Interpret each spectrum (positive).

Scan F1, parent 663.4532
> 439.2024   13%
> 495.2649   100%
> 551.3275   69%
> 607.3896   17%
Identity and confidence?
Likely Tris(2,4-di-tert-butylphenyl)phosphate, CC(C)(C)c1ccc(OP(=O)(Oc2ccc(C(C)(C)C)cc2C(C)(C)C)Oc2ccc(C(C)(C)C)cc2C(C)(C)C)c(C(C)(C)C)c1 (C42H63O4P, [M+H]+). Likely class: Organic phosphoric acids and derivatives. Estimated probability 0.80. tR 68.8 min.
Assigned peaks: 439.2024 C26H32O4P+; 495.2649 C30H40O4P+; 551.3275 C34H48O4P+; 607.3896 C38H56O4P+
Structure candidates for C42H63O4P [M+H]+, most likely first: Tris(2,4-di-tert-butylphenyl)phosphate, CC(C)(C)c1ccc(OP(=O)(Oc2ccc(C(C)(C)C)cc2C(C)(C)C)Oc2ccc(C(C)(C)C)cc2C(C)(C)C)c(C(C)(C)C)c1: 80%; tris(3,5-ditert-butylphenyl) phosphate, CC(C)(C)c1cc(OP(=O)(Oc2cc(C(C)(C)C)cc(C(C)(C)C)c2)Oc2cc(C(C)(C)C)cc(C(C)(C)C)c2)cc(C(C)(C)C)c1: 4%; something else: 16%

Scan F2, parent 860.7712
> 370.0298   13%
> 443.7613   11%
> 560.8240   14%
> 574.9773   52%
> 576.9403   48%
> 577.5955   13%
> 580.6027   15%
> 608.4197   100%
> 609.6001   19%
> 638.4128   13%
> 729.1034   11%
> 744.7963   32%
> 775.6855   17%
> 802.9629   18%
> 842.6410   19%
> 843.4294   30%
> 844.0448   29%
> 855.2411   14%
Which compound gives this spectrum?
Ion formula probably C54H102NO6+. tR 69.5 min.

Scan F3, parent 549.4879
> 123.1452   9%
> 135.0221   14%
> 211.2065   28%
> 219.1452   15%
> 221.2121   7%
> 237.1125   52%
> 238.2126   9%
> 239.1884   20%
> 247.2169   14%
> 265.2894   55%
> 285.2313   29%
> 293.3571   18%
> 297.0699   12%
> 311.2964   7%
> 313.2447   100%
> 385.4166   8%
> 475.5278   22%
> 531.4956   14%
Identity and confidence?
Ion formula probably C35H65O4+. tR 69.2 min.

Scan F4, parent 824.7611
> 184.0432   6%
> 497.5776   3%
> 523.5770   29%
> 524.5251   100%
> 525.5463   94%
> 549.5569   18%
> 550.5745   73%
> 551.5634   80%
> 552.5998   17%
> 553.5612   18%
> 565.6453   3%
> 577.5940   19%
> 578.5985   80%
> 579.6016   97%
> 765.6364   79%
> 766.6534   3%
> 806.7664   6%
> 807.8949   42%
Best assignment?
Ion formula probably C51H100NO6+. What was isolated is the M+2 isotope of that ion. tR 69.8 min.

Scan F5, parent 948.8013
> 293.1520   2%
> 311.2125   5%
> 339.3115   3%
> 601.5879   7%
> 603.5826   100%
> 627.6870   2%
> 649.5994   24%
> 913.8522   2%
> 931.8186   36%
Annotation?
Ion formula probably C61H106NO6+. tR 69.5 min.

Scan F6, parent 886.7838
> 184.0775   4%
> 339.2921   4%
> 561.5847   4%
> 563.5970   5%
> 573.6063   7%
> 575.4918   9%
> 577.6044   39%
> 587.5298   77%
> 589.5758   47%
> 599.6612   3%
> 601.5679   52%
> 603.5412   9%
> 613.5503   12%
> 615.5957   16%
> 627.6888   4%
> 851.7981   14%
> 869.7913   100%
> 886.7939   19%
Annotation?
Ion formula C56H104NO6+; adduct and structure open. This scan alone may not settle the call. tR 69.8 min.

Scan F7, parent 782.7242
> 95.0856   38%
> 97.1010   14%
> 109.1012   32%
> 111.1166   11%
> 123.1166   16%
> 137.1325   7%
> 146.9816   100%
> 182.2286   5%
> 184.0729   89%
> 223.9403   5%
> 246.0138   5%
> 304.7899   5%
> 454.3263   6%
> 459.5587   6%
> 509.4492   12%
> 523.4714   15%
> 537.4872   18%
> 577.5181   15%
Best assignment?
Low-mass fragments fit 137.1325 C10H17+, 123.1166 C9H15+, 111.1166 C8H15+, 109.1012 C8H13+, 97.1010 C7H13+, 95.0856 C7H11+. tR 69.1 min.

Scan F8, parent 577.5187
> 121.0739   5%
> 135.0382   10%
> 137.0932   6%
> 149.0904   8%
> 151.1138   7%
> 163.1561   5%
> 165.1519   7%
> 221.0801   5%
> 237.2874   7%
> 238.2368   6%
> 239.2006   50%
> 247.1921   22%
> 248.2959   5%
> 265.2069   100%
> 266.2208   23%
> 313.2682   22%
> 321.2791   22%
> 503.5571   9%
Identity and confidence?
Ion formula C37H69O4+; adduct and structure open. This scan alone may not settle the call. tR 69.9 min.

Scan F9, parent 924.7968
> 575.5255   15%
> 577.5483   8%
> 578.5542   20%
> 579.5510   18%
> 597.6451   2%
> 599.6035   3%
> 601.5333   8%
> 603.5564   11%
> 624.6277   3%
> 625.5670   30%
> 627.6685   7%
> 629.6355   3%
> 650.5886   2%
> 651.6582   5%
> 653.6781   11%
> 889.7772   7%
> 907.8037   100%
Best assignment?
Ion formula probably C59H106NO6+. This scan alone may not settle the call. tR 69.7 min.

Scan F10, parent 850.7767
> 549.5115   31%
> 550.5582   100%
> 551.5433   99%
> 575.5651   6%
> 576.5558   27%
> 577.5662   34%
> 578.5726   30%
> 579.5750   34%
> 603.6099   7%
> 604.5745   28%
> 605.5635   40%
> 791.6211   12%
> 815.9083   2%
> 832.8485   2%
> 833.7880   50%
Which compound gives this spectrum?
Ion formula probably C53H102NO6+. What was isolated is the M+2 isotope of that ion. tR 69.8 min.

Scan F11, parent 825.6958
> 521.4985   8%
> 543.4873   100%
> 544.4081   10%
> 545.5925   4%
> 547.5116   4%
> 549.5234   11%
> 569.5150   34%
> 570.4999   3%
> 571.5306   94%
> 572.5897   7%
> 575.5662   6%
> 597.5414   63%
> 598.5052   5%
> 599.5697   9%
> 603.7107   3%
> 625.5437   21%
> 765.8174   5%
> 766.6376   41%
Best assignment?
Ion formula C51H94NaO6+; adduct and structure open. This scan alone may not settle the call. tR 69.1 min.

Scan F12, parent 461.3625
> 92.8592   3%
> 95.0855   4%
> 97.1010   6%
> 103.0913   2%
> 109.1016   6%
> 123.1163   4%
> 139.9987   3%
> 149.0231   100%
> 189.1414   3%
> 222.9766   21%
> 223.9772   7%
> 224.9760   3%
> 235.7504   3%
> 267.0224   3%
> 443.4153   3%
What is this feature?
Ranked ion formulas (unconfirmed): C29H49O4+ (score 0.68, explains 48%). Assuming C29H49O4+: assigned ions: 149.0231 C8H5O3+, 109.1016 C8H13+, 97.1010 C7H13+, 95.0855 C7H11+. tR 69.5 min.

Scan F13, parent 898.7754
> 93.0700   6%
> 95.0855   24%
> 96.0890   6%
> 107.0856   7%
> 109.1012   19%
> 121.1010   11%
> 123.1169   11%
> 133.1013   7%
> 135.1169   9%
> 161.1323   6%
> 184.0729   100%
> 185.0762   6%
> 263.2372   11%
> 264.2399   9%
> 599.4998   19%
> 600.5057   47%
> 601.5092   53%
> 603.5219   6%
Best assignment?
Low-mass fragments fit 161.1323 C12H17+, 135.1169 C10H15+, 133.1013 C10H13+, 123.1169 C9H15+, 121.1010 C9H13+, 109.1012 C8H13+, 107.0856 C8H11+, 95.0855 C7H11+, 93.0700 C7H9+. tR 68.7 min.

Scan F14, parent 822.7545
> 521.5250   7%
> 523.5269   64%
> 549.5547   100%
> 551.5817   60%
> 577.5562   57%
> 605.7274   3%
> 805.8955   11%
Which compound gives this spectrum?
Ion formula probably C51H100NO6+. This scan alone may not settle the call. tR 70.0 min.

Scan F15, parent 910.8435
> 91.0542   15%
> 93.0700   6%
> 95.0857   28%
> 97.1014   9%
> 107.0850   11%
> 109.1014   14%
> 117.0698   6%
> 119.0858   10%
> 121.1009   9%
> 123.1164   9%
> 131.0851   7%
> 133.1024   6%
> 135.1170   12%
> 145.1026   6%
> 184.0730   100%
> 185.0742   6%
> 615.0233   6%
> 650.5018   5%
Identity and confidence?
Low-mass fragments fit 135.1170 C10H15+, 131.0851 C10H11+, 123.1164 C9H15+, 121.1009 C9H13+, 119.0858 C9H11+, 117.0698 C9H9+, 109.1014 C8H13+, 107.0850 C8H11+, 97.1014 C7H13+, 95.0857 C7H11+, 93.0700 C7H9+, 91.0542 C7H7+. tR 69.7 min.

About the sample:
Sample origin: Homo sapiens
Acquired on: LTQ Orbitrap Velos
Study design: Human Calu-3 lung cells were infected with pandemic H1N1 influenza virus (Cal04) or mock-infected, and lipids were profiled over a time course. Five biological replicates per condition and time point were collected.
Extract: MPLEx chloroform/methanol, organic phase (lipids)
Time: 0 h
Material: cultured lung cells, lipid extract
Strain: Calu-3
Method: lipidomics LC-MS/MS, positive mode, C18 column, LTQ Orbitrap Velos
Treatment: pandemic H1N1 influenza virus (Cal04)
Title: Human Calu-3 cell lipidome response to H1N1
